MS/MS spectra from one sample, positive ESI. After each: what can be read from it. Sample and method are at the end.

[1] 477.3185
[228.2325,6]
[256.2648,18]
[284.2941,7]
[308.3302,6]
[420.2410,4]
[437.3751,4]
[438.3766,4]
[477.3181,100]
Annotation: Tentative composition C26H46NaO6+. Another ion of the same compound would help confirm this. Observed at 11.0 min.

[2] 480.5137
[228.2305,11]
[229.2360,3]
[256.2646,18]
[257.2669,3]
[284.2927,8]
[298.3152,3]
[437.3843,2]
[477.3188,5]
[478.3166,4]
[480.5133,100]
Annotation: The ion is C32H66NO+. This scan alone may not settle the call. Observed at 11.0 min.

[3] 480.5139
[228.2316,6] <C14H30NO+>
[256.2647,15] <C16H34NO+>
[257.2664,3]
[284.2914,7]
[312.3318,2]
[326.3433,3] <C21H44NO+>
[478.3255,2]
[478.4416,2]
[480.5135,100] <C32H66NO+ (precursor)>
Annotation: [M+H]+ of C32H65NO; a weak lead is N-dodecylicosanamide, CCCCCCCCCCCCCCCCCCCC(=O)NCCCCCCCCCCCC or something close to it. This scan alone may not settle the call. Observed at 11.0 min.
Possible structures for C32H65NO [M+H]+ (probability): N-hexadecylhexadecanamide, CCCCCCCCCCCCCCCCNC(=O)CCCCCCCCCCCCCCC, p=0.30 | N-octadecyltetradecanamide, CCCCCCCCCCCCCCCCCCNC(=O)CCCCCCCCCCCCC, p=0.22 | N-dodecylicosanamide, CCCCCCCCCCCCCCCCCCCC(=O)NCCCCCCCCCCCC, p=0.12 | other, p=0.36

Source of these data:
Source: Homo sapiens
Instrument: maXis
Study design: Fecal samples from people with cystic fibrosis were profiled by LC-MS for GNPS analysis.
Material: feces
Clinical group: cystic fibrosis
Project: CF Fecal study
Tags: cystic fibrosis, fecal
